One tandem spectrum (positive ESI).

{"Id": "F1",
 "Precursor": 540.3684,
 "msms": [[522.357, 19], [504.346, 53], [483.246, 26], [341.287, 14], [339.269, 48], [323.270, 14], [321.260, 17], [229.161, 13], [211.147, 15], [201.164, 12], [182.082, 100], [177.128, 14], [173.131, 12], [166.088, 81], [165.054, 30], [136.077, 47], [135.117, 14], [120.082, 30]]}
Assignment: Tentatively Phenylalanine conjugated chenodeoxycholic acid, CC(CCC(=O)NC(Cc1ccccc1)C(=O)O)C1CCC2C3C(O)CC4CC(O)CCC4(C)C3CCC12C or a related isomer (C33H49NO5, [M+H]+). Class: Steroids and steroid derivatives. RT 278 s.
Chance of each structure for C33H49NO5 [M+H]+: Phenylalanine conjugated chenodeoxycholic acid, CC(CCC(=O)NC(Cc1ccccc1)C(=O)O)C1CCC2C3C(O)CC4CC(O)CCC4(C)C3CCC12C: 24%; tyrosinolithocholic acid, CC(CCC(=O)NC(Cc1ccc(O)cc1)C(=O)O)C1CCC2C3CCC4CC(O)CCC4(C)C3CCC12C: 14%; CC(CCC(=O)NC(CC(=O)O)c1ccccc1)C1CCC2C3C(O)CC4CC(O)CCC4(C)C3CCC12C: 4%; Phe-DCA, CC(CCC(=O)NC(Cc1ccccc1)C(=O)O)C1CCC2C3CCC4CC(O)CCC4(C)C3CC(O)C12C: 4%; none of these: 54%
Peak assignments: 120.082 C8H10N+; 135.117 C10H15+; 136.077 C8H10NO+; 166.088 C9H12NO2+; 177.128 C12H17O+; 182.082 C9H12NO3+; 201.164 C15H21+; 229.161 C16H21O+; 321.260 C24H33+; 339.269 C24H35O+; 341.287 C24H37O+
